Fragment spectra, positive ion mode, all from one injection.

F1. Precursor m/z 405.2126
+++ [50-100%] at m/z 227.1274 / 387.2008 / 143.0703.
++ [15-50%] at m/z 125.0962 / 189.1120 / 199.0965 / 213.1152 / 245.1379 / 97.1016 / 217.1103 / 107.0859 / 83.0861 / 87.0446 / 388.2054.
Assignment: Tentative composition C19H33O9+. It comes off at 3.6 min.

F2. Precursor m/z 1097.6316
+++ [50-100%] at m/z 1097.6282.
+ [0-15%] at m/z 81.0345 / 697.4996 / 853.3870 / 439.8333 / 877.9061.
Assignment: Tentative composition C48H98NaO25+. Another ion of the same compound would help confirm this. It comes off at 3.0 min.

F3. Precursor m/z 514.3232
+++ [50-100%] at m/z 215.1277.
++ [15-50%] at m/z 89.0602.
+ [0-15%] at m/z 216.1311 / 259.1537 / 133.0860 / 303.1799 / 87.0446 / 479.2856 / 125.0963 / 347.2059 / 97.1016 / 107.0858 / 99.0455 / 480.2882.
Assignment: C23H48NO11+; most likely C23H44O11 as [M+NH4]+. No structure assigned. It comes off at 3.4 min.

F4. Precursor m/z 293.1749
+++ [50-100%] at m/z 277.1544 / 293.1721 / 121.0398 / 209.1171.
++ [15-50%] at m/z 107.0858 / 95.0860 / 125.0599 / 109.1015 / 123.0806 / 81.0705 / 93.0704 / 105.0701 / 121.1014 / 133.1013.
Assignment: By mass alone: 125.0599 C7H9O2+, 107.0858 C8H11+, 95.0860 C7H11+. It comes off at 3.5 min.

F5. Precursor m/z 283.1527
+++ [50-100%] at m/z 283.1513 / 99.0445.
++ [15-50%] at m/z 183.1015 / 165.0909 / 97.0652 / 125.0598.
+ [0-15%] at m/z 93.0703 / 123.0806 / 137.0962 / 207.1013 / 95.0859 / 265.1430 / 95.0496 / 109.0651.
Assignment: Formula candidates: C15H23O5+ (100% of fragment height). The first would be C15H22O5 as [M+H]+. Under C15H23O5+: assigned ions: 183.1015 C10H15O3+, 165.0909 C10H13O2+, 125.0598 C7H9O2+, 99.0445 C5H7O2+, 97.0652 C6H9O+, 93.0703 C7H9+. Neutral losses: H2O to 265.1430, C6H10O4 to 137.0962. It comes off at 2.8 min.

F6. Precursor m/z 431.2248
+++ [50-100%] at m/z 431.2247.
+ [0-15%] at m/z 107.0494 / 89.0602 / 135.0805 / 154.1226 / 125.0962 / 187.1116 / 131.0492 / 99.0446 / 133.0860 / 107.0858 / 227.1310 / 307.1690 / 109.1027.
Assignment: By mass alone: 107.0494 C7H7O+, 99.0446 C5H7O2+, 89.0602 C4H9O2+. Possible markers: 89.0602 (polyethylene glycol unit). It comes off at 3.3 min.

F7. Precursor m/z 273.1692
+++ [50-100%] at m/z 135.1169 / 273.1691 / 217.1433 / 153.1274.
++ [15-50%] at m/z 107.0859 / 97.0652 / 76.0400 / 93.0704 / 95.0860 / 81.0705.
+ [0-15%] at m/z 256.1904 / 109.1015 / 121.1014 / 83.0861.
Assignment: C14H25O5+; most likely C14H24O5 as [M+H]+. No structure assigned. This scan alone may not settle the call. It comes off at 3.4 min.

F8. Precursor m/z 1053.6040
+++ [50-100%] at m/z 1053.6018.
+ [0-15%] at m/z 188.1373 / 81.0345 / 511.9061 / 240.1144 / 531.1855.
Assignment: Tentative composition C46H94NaO24+. Another ion of the same compound would help confirm this. It comes off at 3.0 min.

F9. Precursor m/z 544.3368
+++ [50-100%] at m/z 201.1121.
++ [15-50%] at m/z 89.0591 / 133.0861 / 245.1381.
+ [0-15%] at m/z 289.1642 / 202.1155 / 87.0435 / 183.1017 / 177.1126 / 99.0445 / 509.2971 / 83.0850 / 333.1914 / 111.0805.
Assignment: By mass alone: 111.0805 C7H11O+, 99.0445 C5H7O2+, 83.0850 C6H11+. It comes off at 3.2 min.

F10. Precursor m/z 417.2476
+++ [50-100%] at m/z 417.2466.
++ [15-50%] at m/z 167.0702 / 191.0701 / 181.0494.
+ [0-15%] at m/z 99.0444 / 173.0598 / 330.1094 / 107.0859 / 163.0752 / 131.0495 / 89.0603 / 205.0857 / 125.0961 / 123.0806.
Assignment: Tentative composition C19H38NaO8+. Another ion of the same compound would help confirm this. It comes off at 3.5 min.

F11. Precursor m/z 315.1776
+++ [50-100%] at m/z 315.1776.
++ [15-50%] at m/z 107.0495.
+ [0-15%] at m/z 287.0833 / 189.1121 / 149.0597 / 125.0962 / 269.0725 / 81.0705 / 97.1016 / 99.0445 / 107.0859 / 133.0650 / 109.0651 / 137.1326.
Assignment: By mass alone: 107.0495 C7H7O+, 97.1016 C7H13+, 81.0705 C6H9+. It comes off at 3.2 min.

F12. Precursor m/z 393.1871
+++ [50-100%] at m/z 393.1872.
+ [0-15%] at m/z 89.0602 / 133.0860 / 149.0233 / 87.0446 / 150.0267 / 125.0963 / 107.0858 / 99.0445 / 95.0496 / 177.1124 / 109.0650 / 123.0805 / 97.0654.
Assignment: By mass alone: 107.0858 C8H11+, 89.0602 C4H9O2+, 87.0446 C4H7O2+. Possible markers: 89.0602 (polyethylene glycol unit). It comes off at 2.7 min.

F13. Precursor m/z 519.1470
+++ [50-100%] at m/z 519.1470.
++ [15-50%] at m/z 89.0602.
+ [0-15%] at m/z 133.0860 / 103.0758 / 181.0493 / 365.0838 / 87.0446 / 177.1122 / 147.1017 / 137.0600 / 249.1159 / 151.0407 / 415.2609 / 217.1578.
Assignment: Peaks explained: 181.0493 C9H9O4+, 103.0758 C5H11O2+, 89.0602 C4H9O2+. Tentatively COc1cc(C(=O)OCC2OC(Oc3ccc(CCO)cc3O)C(O)C(O)C2O)cc(OC)c1O or a related isomer (C23H28O12, [M+Na]+). Likely class: Tannins. It comes off at 2.5 min.
Possible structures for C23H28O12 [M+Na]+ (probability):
  18% COc1cc(CO)ccc1OC1OC(COC(=O)c2cc(OC)c(O)c(OC)c2)C(O)C(O)C1O
  11% COc1cc(C(=O)OCC2OC(Oc3ccc(CCO)cc3O)C(O)C(O)C2O)cc(OC)c1O
  4% COc1cc(C(=O)OCC2OC(Oc3cc(CCO)ccc3O)C(O)C(O)C2O)cc(OC)c1O
  4% COc1cc(C(=O)OCC2OC(OCCc3ccc(O)c(O)c3)C(O)C(O)C2O)cc(OC)c1O
  63% something else

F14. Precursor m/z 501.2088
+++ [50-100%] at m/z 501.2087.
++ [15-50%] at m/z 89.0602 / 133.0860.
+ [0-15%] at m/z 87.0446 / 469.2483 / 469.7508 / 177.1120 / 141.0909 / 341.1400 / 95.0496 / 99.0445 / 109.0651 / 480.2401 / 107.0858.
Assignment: Tentatively OCC1OC(OC(CCc2ccc(O)cc2)CC(O)CCc2ccc(O)cc2)C(O)C(O)C1O or a related isomer (C25H34O9, [M+Na]+). Another ion of the same compound would help confirm this. It comes off at 2.9 min.

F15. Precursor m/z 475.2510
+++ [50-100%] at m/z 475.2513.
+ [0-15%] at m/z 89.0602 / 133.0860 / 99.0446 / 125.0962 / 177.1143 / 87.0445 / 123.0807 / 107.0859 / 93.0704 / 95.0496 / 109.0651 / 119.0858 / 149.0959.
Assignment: Tentative composition C21H40NaO10+. Another ion of the same compound would help confirm this. It comes off at 3.4 min.

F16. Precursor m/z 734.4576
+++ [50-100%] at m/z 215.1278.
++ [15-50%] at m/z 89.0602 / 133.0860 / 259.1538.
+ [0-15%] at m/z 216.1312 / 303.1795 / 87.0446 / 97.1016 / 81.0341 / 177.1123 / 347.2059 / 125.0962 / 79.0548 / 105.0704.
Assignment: Peaks explained: 215.1278 C11H19O4+, 89.0602 C4H9O2+. C33H68NO16+; most likely C33H64O16 as [M+NH4]+. No structure assigned. It comes off at 3.6 min.

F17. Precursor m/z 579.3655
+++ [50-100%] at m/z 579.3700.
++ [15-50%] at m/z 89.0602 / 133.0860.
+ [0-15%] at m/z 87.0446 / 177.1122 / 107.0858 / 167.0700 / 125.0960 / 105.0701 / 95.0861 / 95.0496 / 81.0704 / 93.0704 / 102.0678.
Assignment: Formula candidates: C29H56O9P+ (92% of fragment height); C31H51N2O8+ (92% of fragment height). By mass alone: 107.0858 C8H11+, 89.0602 C4H9O2+, 87.0446 C4H7O2+. Possible markers: 89.0602 (polyethylene glycol unit). It comes off at 3.6 min.

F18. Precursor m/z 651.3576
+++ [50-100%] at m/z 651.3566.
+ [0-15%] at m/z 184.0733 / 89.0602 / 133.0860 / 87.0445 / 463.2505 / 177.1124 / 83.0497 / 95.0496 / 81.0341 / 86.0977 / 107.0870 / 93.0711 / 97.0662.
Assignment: By mass alone: 89.0602 C4H9O2+, 87.0445 C4H7O2+, 83.0497 C5H7O+. Possible markers: 89.0602 (polyethylene glycol unit). It comes off at 3.5 min.

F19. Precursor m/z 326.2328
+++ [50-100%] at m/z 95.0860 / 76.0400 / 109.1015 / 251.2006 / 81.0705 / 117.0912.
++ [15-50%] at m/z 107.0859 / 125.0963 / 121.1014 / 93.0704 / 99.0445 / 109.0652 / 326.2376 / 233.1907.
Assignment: Tentative composition C18H32NO4+. This scan alone may not settle the call. It comes off at 2.8 min.

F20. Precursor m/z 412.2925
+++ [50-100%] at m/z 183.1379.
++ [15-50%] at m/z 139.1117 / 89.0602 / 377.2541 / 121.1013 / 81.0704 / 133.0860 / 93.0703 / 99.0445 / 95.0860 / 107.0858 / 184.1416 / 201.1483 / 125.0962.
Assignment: C19H42NO8+; most likely C19H38O8 as [M+NH4]+. No structure assigned. It comes off at 3.5 min.

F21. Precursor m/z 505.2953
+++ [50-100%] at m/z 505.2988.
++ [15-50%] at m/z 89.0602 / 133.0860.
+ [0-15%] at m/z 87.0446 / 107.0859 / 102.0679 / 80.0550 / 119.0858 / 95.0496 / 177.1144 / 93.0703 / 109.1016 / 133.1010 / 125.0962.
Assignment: By mass alone: 107.0859 C8H11+, 89.0602 C4H9O2+, 87.0446 C4H7O2+. Possible markers: 89.0602 (polyethylene glycol unit). It comes off at 3.6 min.

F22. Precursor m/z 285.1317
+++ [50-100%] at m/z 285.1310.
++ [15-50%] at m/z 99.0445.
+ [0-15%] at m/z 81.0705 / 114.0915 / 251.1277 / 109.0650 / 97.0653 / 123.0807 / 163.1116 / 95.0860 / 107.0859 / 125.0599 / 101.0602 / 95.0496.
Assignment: By mass alone: 114.0915 C6H12NO+, 99.0445 C5H7O2+, 81.0705 C6H9+. It comes off at 2.6 min.

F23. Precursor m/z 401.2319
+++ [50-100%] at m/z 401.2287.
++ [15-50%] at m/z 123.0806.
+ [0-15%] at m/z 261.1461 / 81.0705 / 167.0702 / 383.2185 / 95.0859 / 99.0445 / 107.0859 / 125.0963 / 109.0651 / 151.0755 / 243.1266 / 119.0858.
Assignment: By mass alone: 99.0445 C5H7O2+, 95.0859 C7H11+, 81.0705 C6H9+. It comes off at 3.5 min.

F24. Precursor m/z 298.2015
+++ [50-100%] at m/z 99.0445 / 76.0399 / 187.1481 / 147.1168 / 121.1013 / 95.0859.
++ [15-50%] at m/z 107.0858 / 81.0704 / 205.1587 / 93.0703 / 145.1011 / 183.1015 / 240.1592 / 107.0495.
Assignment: A weak lead: FA 14:2;O amide of glycine, C16H27NO4, [M+H]+. It comes off at 2.7 min.

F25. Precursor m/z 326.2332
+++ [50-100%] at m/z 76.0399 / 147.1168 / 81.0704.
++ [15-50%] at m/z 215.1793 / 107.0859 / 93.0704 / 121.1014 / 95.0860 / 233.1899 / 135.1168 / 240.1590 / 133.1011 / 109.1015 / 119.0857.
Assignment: A weak lead: FA 16:2;O amide of glycine, C18H31NO4, [M+H]+. It comes off at 3.4 min.

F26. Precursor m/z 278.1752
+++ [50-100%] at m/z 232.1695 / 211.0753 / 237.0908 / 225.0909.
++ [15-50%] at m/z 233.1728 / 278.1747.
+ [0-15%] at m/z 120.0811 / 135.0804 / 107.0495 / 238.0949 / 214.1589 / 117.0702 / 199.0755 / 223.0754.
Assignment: Fragments: 232.1695 C15H22NO+, 135.0804 C9H11O+, 120.0811 C8H10N+. C16H24NO3+; most likely C16H23NO3 as [M+H]+. No structure assigned. Much of the strong signal is not assigned to this ion. It comes off at 3.1 min.

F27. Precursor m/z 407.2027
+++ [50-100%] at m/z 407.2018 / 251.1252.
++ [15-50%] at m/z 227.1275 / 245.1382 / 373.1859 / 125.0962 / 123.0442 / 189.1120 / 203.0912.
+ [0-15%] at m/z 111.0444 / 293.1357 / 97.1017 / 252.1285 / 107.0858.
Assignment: Formula candidates: C17H31N2O9+ (89% of fragment height). The first would be C17H30N2O9 as [M+H]+. Under C17H31N2O9+: fragments: 251.1252 C9H19N2O6+, 245.1382 C12H21O5+, 227.1275 C12H19O4+, 123.0442 C7H7O2+. It comes off at 3.4 min.

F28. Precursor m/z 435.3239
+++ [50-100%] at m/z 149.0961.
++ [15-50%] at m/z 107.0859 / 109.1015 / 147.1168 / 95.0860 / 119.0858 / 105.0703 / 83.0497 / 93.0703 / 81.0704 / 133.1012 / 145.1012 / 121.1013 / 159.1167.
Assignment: The ion is C30H43O2+. Likely class: Prenol lipids. This scan alone may not settle the call. It comes off at 3.6 min.

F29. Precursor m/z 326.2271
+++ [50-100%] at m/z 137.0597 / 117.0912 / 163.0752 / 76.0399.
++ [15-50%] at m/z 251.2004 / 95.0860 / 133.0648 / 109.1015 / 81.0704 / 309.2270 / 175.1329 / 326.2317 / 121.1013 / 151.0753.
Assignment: By mass alone: 117.0912 C6H13O2+, 95.0860 C7H11+, 76.0399 C2H6NO2+. It comes off at 2.9 min.

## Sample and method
Organism: Homo sapiens
Instrument: Q Exactive
Study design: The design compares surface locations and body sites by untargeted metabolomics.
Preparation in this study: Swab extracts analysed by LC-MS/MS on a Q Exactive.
This injection: material: skin swab; area: right
Data set: MS Human habitat Group 3
MassIVE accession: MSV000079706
